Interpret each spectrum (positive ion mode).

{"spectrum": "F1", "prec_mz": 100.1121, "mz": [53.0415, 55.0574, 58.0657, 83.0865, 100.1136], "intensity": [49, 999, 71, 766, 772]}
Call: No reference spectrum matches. No confident formula. Neutral losses: NH3 to 83.0865. Small ions: 83.0865 C6H11+, 58.0657 C3H8N+. RT = 111 s

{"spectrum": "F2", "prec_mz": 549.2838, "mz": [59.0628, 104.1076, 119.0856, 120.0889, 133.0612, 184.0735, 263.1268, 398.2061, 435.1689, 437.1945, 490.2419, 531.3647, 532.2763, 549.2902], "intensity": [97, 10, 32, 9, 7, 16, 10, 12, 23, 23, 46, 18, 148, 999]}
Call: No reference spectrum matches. No confident formula. Small ions: 119.0856 C9H11+, 104.1076 C5H14NO+. RT = 113 s

{"spectrum": "F3", "prec_mz": 593.4753, "mz": [102.1278, 103.1330, 277.2169, 279.2298, 280.2421, 389.3401, 403.3588, 409.3064, 435.1696, 438.1661, 475.3878, 510.3415, 529.4519, 533.3397, 539.4392, 539.4602, 557.4543, 558.4436, 558.4648, 575.4654, 576.4716, 593.4727], "intensity": [179, 61, 46, 103, 39, 73, 83, 56, 54, 51, 40, 83, 46, 250, 50, 46, 391, 126, 237, 626, 59, 999], "annotation": ["", "", "C18H29O2+", "C18H31O2+", "", "C26H45O2+", "C27H47O2+", "", "", "", "", "", "", "", "", "", "C36H61O4+ (2 H2O lost)", "", "C36H62O4+•", "C36H63O5+ (H2O lost)", "", "C36H65O6+ precursor"]}
Call: The ion is C36H65O6+. This scan alone may not settle the call. RT = 113 s

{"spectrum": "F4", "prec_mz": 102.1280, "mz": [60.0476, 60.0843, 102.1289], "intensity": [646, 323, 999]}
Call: Tentative composition C6H16N+. RT = 114 s

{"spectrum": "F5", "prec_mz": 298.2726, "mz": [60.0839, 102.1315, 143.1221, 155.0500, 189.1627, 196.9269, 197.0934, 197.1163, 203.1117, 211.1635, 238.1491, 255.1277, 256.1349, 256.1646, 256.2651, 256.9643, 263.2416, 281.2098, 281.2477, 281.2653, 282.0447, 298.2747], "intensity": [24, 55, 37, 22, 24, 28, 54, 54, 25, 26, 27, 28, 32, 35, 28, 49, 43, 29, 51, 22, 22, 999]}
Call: Tentative composition C18H36NO2+. RT = 114 s

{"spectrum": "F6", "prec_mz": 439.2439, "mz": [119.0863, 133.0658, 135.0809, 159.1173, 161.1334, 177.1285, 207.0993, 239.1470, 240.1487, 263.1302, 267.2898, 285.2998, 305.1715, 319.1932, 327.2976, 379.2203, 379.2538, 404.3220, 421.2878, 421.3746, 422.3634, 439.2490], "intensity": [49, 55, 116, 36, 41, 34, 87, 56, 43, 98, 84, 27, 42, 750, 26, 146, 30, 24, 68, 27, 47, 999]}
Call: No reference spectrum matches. No confident formula. Small ions: 161.1334 C12H17+, 119.0863 C9H11+. RT = 114 s

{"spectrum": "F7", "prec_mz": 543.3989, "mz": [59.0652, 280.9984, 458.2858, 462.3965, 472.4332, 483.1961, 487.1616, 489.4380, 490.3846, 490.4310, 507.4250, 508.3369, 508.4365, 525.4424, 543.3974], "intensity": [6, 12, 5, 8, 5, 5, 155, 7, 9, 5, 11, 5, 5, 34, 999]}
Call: Tentative composition C32H56NaO5+. Another ion of the same compound would help confirm this. RT = 115 s

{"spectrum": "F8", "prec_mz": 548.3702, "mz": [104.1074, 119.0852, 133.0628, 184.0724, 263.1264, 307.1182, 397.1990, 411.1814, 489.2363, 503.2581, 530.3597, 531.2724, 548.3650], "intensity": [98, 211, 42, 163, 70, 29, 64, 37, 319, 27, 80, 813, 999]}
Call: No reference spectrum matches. No confident formula. Small ions: 119.0852 C9H11+, 104.1074 C5H14NO+. RT = 115 s

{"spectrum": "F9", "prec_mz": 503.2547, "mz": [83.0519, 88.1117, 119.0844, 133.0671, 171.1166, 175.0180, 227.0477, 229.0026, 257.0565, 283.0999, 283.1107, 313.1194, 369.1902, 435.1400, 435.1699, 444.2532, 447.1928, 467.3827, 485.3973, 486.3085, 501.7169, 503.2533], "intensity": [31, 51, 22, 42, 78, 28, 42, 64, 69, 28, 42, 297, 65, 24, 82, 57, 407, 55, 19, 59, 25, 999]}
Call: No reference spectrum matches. No confident formula. Neutral losses: C4H8 to 447.1928. Small ions: 171.1166 C13H15+, 88.1117 C5H14N+. RT = 117 s

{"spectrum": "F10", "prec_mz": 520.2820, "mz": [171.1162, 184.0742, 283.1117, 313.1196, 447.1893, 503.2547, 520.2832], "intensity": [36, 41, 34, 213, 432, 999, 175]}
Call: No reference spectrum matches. Candidate ion formulas, none certain: C30H38N3O5+ 0.23. Neutral losses: NH3 to 503.2547. RT = 117 s

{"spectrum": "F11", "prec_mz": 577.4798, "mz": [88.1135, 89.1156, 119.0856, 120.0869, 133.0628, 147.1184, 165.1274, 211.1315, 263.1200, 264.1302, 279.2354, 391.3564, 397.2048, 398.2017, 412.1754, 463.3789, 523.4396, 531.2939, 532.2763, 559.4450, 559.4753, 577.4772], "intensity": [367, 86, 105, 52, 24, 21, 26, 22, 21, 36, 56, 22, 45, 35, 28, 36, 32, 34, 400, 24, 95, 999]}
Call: The ion is C36H65O5+. This scan alone may not settle the call. RT = 117 s

{"spectrum": "F12", "prec_mz": 489.2151, "mz": [147.0201, 175.0152, 321.0288, 377.0914, 433.1537, 489.2163], "intensity": [131, 31, 423, 999, 769, 753], "annotation": ["C5H8O3P+", "", "C11H15O7P2+", "C15H23O7P2+", "C19H31O7P2+ (C4H8 lost)", "C23H39O7P2+ precursor"]}
Call: Tentative composition C23H39O7P2+. Another ion of the same compound would help confirm this. RT = 122 s

{"spectrum": "F13", "prec_mz": 506.2419, "mz": [147.0206, 279.1145, 321.0292, 335.1773, 377.0917, 433.1542, 489.2164, 506.2433], "intensity": [87, 40, 375, 81, 999, 887, 862, 263], "annotation": ["C5H8O3P+", "", "C11H15O7P2+", "C19H28O3P+", "C15H23O7P2+", "C19H31O7P2+ (C4H11N lost)", "C23H39O7P2+ (NH3 lost)", "C23H42NO7P2+ precursor"]}
Call: C23H42NO7P2+; most likely C23H38O7P2 as [M+NH4]+. No structure assigned. RT = 123 s.
Candidates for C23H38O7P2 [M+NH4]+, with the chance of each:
  CC(C)(C)c1cc(C(C)(C)C)c(OP2OCC3(CO2)COP(=O)(O)OC3)c(C(C)(C)C)c1 (in silico) 0.18
  something else 0.82

{"spectrum": "F14", "prec_mz": 433.1534, "mz": [57.0723, 147.0195, 147.1164, 159.0800, 193.0403, 205.0405, 213.1646, 215.1413, 223.0513, 241.0618, 243.1760, 244.9972, 271.2065, 279.1137, 321.0277, 335.1770, 377.0909, 416.2158, 433.1538], "intensity": [18, 17, 43, 16, 10, 12, 12, 47, 93, 11, 14, 48, 61, 89, 146, 121, 276, 13, 999], "annotation": ["", "", "C11H15+", "C11H11O+", "", "", "C16H21+", "C13H20NaO+", "", "", "C17H23O+", "C10H7NaO4P+", "", "", "C16H11NaO4P+", "", "C20H19NaO4P+ (C4H8 lost)", "", "C24H27NaO4P+ precursor"]}
Call: C24H27NaO4P+; most likely C24H27O4P as [M+Na]+. No structure assigned. Another ion of the same compound would help confirm this. RT = 124 s

{"spectrum": "F15", "prec_mz": 511.1990, "mz": [184.0721, 185.0759, 455.1360, 493.3461, 511.1982], "intensity": [67, 16, 486, 37, 999], "annotation": ["C9H12O4+•", "", "C19H30NaO7P2+ (C4H8 lost)", "", "C23H38NaO7P2+ precursor"]}
Call: C23H38NaO7P2+; most likely C23H38O7P2 as [M+Na]+. No structure assigned. Another ion of the same compound would help confirm this. RT = 125 s

{"spectrum": "F16", "prec_mz": 548.2997, "mz": [119.0857, 133.0651, 135.0804, 235.1477, 237.1631, 243.1010, 261.1115, 263.1278, 279.1226, 307.1174, 397.2003, 411.1790, 531.2711, 548.2973], "intensity": [730, 303, 48, 96, 38, 66, 31, 422, 32, 173, 420, 252, 999, 311], "annotation": ["C9H11+", "C9H9O+", "C9H11O+", "C18H19+", "", "C15H15O3+", "", "C15H19O4+", "", "C16H19O6+", "C24H29O5+", "C24H27O6+", "C33H39O6+ (NH3 lost)", "C33H42NO6+ precursor"]}
Call: C33H42NO6+; most likely C33H38O6 as [M+NH4]+. No structure assigned. RT = 125 s

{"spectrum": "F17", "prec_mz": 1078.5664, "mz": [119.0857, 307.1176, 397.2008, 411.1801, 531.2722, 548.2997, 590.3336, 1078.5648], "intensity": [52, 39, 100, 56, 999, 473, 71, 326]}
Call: Tentative composition C66H80NO12+. Another ion of the same compound would help confirm this. Much of the strong signal is not assigned to this ion. RT = 126 s

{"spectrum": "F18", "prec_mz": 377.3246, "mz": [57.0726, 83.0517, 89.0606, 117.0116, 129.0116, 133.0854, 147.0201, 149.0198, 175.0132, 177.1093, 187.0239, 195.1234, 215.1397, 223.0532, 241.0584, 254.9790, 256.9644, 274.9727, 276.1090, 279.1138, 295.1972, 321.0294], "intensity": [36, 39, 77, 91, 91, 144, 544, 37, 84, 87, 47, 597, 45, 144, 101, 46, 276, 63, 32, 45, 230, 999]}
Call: Tentative composition C21H45O5+. RT = 127 s

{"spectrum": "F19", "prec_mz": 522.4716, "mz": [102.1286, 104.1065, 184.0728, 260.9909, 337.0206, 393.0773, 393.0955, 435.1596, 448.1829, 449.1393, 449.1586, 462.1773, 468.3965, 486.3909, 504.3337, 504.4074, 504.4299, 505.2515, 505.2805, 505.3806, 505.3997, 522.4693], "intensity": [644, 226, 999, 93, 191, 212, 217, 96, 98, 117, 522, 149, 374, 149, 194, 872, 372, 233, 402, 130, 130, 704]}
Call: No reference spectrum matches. No confident formula. Small ions: 104.1065 C5H14NO+, 102.1286 C6H16N+. Often a marker: 104.1065 (choline); isomers are possible. RT = 127 s

{"spectrum": "F20", "prec_mz": 531.2730, "mz": [119.0862, 133.0651, 235.1474, 243.1021, 263.1279, 307.1179, 397.2012, 411.1803, 531.2719], "intensity": [775, 173, 57, 37, 88, 88, 151, 140, 999], "annotation": ["C9H11+", "C9H9O+", "C18H19+", "C15H15O3+", "C15H19O4+", "C16H19O6+", "C24H29O5+", "C24H27O6+", "C33H39O6+ precursor"]}
Call: Tentative composition C33H39O6+. Another ion of the same compound would help confirm this. RT = 128 s

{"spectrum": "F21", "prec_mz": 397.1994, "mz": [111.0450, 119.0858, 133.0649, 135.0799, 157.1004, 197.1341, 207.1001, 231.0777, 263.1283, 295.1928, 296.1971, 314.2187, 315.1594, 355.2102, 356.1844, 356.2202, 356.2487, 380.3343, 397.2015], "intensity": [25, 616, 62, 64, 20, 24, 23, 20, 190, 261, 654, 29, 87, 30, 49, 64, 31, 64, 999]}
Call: Tentative composition C24H29O5+. RT = 129 s

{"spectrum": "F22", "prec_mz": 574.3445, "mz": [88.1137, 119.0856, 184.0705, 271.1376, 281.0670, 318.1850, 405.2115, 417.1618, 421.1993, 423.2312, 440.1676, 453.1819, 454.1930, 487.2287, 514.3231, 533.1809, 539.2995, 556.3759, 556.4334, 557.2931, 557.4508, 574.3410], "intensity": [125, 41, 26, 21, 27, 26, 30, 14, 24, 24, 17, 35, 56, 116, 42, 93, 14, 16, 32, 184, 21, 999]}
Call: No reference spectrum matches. No confident formula. Neutral losses: C2H4O2 to 514.3231. Small ions: 119.0856 C9H11+. RT = 130 s

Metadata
Sample origin: Homo sapiens
Treatment: rest
Material: plasma
Clinical group: healthy control
Method: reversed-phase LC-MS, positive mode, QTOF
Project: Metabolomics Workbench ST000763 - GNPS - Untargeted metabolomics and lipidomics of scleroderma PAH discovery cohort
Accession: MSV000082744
